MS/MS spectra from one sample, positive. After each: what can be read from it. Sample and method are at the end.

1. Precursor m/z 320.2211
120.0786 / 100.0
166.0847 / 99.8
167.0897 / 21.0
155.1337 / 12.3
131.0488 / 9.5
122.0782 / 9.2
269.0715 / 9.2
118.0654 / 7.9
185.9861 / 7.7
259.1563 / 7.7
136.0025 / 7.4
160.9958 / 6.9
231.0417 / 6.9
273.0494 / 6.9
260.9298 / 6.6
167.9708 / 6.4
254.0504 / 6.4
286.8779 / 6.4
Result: Likely Phe-C10:0, CCCCCCCCCC(=O)NC(Cc1ccccc1)C(=O)O or a close isomer (C19H29NO3, [M+H]+). Class: Carboxylic acids and derivatives. Retention time: 4.5 min.
Ranked candidates for C19H29NO3 [M+H]+: Phe-C10:0, CCCCCCCCCC(=O)NC(Cc1ccccc1)C(=O)O (0.45); 2-(3,7-dimethyloctanoylamino)-3-phenylpropanoic acid, CC(C)CCCC(C)CC(=O)NC(Cc1ccccc1)C(=O)O (0.12); other (0.43)
Fragment ions: 120.0786 C8H10N+; 131.0488 C9H7O+; 166.0847 C9H12NO2+

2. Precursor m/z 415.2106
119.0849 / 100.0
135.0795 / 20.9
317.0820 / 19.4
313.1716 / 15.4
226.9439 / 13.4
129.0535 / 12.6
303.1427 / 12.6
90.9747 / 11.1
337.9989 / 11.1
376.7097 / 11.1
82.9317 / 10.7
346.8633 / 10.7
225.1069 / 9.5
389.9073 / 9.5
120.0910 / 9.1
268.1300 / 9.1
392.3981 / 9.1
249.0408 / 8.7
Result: Best ion formula, uncertain: C24H31O6+. Retention time: 4.0 min.
Ranked candidates: Dimethyldibenzylidene sorbitol, Cc1ccc(C2OC3COC(c4ccc(C)c(C)c4)OC3C(C(O)CO)O2)cc1C as [M+H]+ (0.14); CCc1ccc(C2OC3COC(c4ccc(CC)cc4)OC3C(C(O)CO)O2)cc1 as [M+H]+ (0.08); Schizandrin, COc1cc2c(c(OC)c1OC)-c1c(cc(OC)c(OC)c1OC)CC(C)(O)C(C)C2 as [M+H-H2O]+ (0.03); other (0.75)
Fragment ions: 119.0849 C9H11+; 129.0535 C6H9O3+; 135.0795 C9H11O+

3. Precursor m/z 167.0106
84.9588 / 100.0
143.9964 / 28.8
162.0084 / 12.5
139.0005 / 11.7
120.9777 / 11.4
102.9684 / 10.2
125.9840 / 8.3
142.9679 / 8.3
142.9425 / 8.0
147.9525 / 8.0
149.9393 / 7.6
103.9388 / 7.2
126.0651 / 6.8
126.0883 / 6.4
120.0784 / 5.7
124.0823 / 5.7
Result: Likely inorganic or metal-containing ion. Retention time: 6.3 min.

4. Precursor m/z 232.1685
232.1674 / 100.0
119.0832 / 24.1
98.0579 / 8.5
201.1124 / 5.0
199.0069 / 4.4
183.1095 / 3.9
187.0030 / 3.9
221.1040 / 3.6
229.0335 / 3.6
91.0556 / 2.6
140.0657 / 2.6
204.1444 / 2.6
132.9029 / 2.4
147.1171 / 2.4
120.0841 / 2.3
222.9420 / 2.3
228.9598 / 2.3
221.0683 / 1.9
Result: Best ion formula, uncertain: C15H22NO+. Retention time: 3.7 min.

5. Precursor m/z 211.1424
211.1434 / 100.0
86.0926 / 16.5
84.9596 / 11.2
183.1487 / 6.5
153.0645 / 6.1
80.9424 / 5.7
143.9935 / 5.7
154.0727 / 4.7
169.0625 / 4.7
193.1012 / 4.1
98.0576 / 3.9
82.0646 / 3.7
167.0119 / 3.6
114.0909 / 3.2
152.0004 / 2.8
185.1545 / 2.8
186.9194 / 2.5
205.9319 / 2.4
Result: Composition C11H19N2O2+; not identified further. A better scan would help confirm this. Retention time: 5.8 min.

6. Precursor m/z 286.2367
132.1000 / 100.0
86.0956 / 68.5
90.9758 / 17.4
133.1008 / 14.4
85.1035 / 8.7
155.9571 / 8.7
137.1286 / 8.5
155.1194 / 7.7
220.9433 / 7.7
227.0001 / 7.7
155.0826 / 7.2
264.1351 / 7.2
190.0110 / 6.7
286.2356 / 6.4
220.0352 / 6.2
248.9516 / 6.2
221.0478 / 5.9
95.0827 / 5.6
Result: Tentatively Leu-C10:0, CCCCCCCCCC(=O)NC(CC(C)C)C(=O)O or a related isomer (C16H31NO3, [M+H]+). Class: Carboxylic acids and derivatives. Retention time: 4.4 min.
Ranked candidates for C16H31NO3 [M+H]+: Leu-C10:0, CCCCCCCCCC(=O)NC(CC(C)C)C(=O)O (0.34); 2-(decanoylamino)hexanoic acid, CCCCCCCCCC(=O)NC(CCCC)C(=O)O (0.22); 2-(decanoylamino)-3-methylpentanoic acid, CCCCCCCCCC(=O)NC(C(=O)O)C(C)CC (in silico) (0.05); other (0.39)
Fragment ions: 86.0956 C5H12N+; 132.1000 C6H14NO2+; 286.2356 C16H32NO3+ precursor

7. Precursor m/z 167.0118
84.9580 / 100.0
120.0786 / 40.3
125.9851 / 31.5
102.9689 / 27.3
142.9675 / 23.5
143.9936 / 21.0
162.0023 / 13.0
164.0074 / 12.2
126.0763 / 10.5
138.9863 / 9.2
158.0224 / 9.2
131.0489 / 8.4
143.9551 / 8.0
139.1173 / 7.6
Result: Likely inorganic or metal-containing ion. Retention time: 3.8 min.

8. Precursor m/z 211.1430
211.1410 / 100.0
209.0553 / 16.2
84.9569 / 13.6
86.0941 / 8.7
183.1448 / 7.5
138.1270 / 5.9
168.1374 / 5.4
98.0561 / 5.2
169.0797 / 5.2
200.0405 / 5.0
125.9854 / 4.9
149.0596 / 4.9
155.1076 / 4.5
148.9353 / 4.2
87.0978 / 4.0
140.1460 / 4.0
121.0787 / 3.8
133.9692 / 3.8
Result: Best ion formula, uncertain: C11H19N2O2+. A better scan would help confirm this. Retention time: 3.6 min.

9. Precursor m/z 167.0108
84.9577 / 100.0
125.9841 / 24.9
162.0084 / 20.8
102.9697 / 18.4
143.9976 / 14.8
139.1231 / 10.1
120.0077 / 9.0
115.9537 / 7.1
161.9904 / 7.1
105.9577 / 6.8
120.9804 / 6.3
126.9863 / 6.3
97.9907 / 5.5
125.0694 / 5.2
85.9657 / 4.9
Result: Likely inorganic or metal-containing ion. Retention time: 4.3 min.

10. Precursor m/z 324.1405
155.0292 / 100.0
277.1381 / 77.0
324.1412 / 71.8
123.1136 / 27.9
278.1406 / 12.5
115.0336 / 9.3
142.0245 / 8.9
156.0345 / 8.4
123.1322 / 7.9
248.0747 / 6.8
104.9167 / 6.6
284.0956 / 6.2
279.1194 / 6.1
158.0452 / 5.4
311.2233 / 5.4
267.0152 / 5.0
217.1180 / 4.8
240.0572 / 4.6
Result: Ion C14H23NNaO6+, likely [M+Na]+ of C14H23NO6; structure open. Class: Fatty Acyls. A better scan would help confirm this. Retention time: 4.0 min.
Fragment ions: 155.0292 C5H8NaO4+; 217.1180 C12H18NaO2+; 279.1194 C13H20NaO5+ (loss of CH3NO); 324.1412 C14H23NNaO6+ precursor

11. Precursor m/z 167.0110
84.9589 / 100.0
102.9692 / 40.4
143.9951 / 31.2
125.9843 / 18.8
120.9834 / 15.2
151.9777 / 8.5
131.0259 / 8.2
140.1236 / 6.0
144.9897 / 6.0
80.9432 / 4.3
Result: Probably not a sample metabolite as such: calcium adduct ion, CaC3H8N2O2Na+. Retention time: 5.2 min.

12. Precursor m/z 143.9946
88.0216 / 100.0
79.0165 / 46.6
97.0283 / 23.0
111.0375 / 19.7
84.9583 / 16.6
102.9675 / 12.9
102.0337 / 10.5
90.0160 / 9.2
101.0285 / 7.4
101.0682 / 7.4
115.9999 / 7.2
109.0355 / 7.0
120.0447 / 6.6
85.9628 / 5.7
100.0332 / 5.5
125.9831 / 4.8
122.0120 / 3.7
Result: No formula scored well. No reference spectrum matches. Retention time: 5.9 min.

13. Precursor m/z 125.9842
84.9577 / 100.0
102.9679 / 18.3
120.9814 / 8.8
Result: Probably not a sample metabolite as such: calcium adduct ion, CaC3H4NO2+. Retention time: 5.0 min.

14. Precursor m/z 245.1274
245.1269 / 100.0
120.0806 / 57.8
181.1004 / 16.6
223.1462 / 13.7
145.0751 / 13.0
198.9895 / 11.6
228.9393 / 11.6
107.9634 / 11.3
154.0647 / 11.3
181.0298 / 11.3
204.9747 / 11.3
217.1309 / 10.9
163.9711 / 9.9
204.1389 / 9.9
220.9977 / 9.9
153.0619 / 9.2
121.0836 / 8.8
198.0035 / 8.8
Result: Composition C14H17N2O2+; not identified further. A better scan would help confirm this. Retention time: 5.6 min.

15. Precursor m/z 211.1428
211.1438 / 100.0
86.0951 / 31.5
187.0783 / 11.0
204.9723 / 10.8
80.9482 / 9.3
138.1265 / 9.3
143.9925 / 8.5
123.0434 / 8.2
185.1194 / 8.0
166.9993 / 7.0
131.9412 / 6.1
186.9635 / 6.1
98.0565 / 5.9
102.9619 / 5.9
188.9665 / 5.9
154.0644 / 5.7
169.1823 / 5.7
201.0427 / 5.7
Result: Composition C11H19N2O2+; not identified further. A better scan would help confirm this. Retention time: 4.8 min.

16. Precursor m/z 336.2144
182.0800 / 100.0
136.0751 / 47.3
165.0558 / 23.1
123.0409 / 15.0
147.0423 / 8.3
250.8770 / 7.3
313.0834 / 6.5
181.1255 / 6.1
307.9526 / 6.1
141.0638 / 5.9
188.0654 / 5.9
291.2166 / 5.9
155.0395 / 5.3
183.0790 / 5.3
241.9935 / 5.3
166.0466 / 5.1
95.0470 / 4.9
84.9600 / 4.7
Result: Tentatively C10:0 N-Acyl Tyrosine, CCCCCCCCCC(=O)NC(Cc1ccc(O)cc1)C(=O)O or a related isomer (C19H29NO4, [M+H]+). A better scan would help confirm this. Retention time: 3.7 min.
Ranked candidates for C19H29NO4 [M+H]+: C10:0 N-Acyl Tyrosine, CCCCCCCCCC(=O)NC(Cc1ccc(O)cc1)C(=O)O (0.34); other (0.66)
Fragment ions: 95.0470 C6H7O+; 136.0751 C8H10NO+; 147.0423 C9H7O2+; 165.0558 C12H7N+•; 182.0800 C9H12NO3+; 183.0790 C13H11O+

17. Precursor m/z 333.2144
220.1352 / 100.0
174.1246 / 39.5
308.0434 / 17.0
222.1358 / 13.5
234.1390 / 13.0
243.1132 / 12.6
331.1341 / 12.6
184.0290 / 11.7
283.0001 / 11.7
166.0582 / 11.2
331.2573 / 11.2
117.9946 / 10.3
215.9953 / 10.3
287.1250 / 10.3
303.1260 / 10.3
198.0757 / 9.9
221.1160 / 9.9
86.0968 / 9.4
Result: Best ion formula, uncertain: C19H29N2O3+. A better scan would help confirm this. Retention time: 3.7 min.

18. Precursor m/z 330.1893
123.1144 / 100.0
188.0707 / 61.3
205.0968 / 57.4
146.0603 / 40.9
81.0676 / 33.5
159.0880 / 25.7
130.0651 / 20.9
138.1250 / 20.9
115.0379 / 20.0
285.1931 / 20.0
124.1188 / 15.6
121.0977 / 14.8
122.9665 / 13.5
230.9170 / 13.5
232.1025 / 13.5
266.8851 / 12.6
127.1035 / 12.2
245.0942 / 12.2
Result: Best ion formula, uncertain: C16H28NO6+. A better scan would help confirm this. Some main peaks are unassigned, so the spectrum may be mixed. Retention time: 3.7 min.

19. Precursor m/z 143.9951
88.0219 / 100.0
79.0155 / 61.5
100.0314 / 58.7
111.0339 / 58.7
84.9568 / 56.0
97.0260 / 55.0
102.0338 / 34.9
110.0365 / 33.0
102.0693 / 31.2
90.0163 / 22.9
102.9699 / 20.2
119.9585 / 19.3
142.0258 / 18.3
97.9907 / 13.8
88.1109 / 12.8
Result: No formula scored well. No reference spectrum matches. Retention time: 4.8 min.

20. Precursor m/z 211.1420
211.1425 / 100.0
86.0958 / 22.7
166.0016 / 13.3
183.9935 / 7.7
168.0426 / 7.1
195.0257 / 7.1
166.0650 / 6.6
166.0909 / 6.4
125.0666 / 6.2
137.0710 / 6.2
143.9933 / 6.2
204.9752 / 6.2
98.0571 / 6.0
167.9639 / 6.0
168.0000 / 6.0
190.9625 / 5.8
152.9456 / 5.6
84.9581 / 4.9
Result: By mass alone: 86.0958 C5H12N+. Possible markers: 86.0958 (leucine or isoleucine immonium). No formula scored well. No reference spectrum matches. Retention time: 5.3 min.

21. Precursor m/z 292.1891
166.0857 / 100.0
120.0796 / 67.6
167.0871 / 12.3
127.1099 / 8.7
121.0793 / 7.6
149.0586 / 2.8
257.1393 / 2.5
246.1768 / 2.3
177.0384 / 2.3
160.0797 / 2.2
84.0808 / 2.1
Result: [M+H]+ of C17H25NO3; best candidate, uncertain: Phe-C8:0, CCCCCCCC(=O)NC(Cc1ccccc1)C(=O)O. Class: Carboxylic acids and derivatives. Retention time: 3.8 min.
Ranked candidates for C17H25NO3 [M+H]+: Phe-C8:0, CCCCCCCC(=O)NC(Cc1ccccc1)C(=O)O (0.69); other (0.31)
Fragment ions: 120.0796 C8H10N+; 127.1099 C8H15O+; 166.0857 C9H12NO2+

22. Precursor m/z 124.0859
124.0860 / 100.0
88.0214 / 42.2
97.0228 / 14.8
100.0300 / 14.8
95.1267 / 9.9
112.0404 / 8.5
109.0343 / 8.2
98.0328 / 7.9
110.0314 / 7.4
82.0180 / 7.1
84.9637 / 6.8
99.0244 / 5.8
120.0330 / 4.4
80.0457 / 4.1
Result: Best ion formula, uncertain: C6H10N3+. A better scan would help confirm this. Retention time: 5.9 min.

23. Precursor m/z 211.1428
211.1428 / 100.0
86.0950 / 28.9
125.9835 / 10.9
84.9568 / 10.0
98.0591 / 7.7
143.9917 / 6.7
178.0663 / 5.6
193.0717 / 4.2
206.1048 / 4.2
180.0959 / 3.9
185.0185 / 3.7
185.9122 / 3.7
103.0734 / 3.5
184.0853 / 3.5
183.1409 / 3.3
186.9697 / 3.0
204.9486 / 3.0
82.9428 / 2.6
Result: Composition C11H19N2O2+; not identified further. A better scan would help confirm this. Retention time: 4.2 min.

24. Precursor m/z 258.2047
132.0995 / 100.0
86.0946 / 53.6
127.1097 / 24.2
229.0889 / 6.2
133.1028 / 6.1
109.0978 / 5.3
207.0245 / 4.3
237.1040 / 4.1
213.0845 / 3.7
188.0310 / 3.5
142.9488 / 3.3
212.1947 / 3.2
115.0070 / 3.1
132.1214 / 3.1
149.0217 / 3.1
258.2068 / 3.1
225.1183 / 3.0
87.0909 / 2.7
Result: Ion C14H28NO3+, likely [M+H]+ of C14H27NO3; structure open. Class: Carboxylic acids and derivatives. A better scan would help confirm this. Retention time: 3.7 min.
Fragment ions: 86.0946 C5H12N+; 127.1097 C8H15O+; 132.0995 C6H14NO2+; 258.2068 C14H28NO3+ precursor

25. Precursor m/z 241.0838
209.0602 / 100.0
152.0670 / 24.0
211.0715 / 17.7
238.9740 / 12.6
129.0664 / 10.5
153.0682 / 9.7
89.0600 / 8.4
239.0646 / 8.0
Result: Best ion formula, uncertain: C15H13O3+. A better scan would help confirm this. Retention time: 3.6 min.

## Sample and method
Acquired on: maXis
Sample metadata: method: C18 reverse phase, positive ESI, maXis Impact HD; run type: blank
Dataset: HMP cultures full set
Accession: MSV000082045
